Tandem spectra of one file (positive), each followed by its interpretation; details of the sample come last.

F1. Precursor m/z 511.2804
[107.0486:11] <C7H7O+>;
[109.1011:14] <C8H13+>;
[123.0435:7] <C7H7O2+>;
[140.0721:7];
[145.0654:5] <C10H9O+>;
[157.0646:6] <C11H9O+>;
[183.0771:17] <C8H11N2O3+>;
[493.2690:25] <C29H37N2O5+ (H2O lost)>;
[511.2800:100] <C29H39N2O6+ precursor>
Call: Best ion formula, uncertain: C29H39N2O6+. RT = 540 s.
Structure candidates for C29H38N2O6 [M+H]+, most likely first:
10-epi-FI-2, CCC1CC2CC3C4CC=CC(=O)NCCCC5NC(=O)C(=C(O)C=CC4CC(=O)C3C2(O)C1C)C5=O, p=20%
not listed, p=80%

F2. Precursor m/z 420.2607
[70.0649:6] <C4H8N+>;
[81.0448:3];
[86.0601:18] <C4H8NO+>;
[97.1013:4] <C7H13+>;
[112.0755:3];
[114.0553:10] <C5H8NO2+>;
[116.0708:4] <C5H10NO2+>;
[125.0961:4];
[131.0816:11] <C5H11N2O2+>;
[148.0874:5] <C8H10N3+>;
[152.0568:100] <C5H6N5O+>;
[173.0707:7] <C10H9N2O+>;
[191.1026:14] <C7H15N2O4+>;
[208.1083:3];
[234.1259:3];
[400.2502:3];
[402.2503:6] <C21H32N5O3+ (H2O lost)>;
[420.2604:35] <C21H34N5O4+ precursor>
Call: Ion C21H34N5O4+, likely [M+H]+ of C21H33N5O4; structure open. Class: Imidazopyrimidines. RT = 539 s.
Structure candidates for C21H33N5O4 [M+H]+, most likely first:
O=C(O)CCCCCCCCCCCCCCC(=O)Nc1nc2[nH]cnc2c(=O)[nH]1 (in silico), p=23%
not listed, p=77%

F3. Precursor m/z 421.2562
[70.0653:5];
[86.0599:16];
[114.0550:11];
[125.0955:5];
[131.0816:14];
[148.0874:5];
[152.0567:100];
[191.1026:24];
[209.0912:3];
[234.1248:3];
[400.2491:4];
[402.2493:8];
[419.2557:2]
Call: By mass alone: 114.0550 C5H8NO2+, 86.0599 C4H8NO+, 70.0653 C4H8N+. RT = 538 s

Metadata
Organism or sample type: Pseudoalteromonas
Mass spectrometer: impact II
Run details: strain: DL2-H6; medium: agar; extract: Wet
Title: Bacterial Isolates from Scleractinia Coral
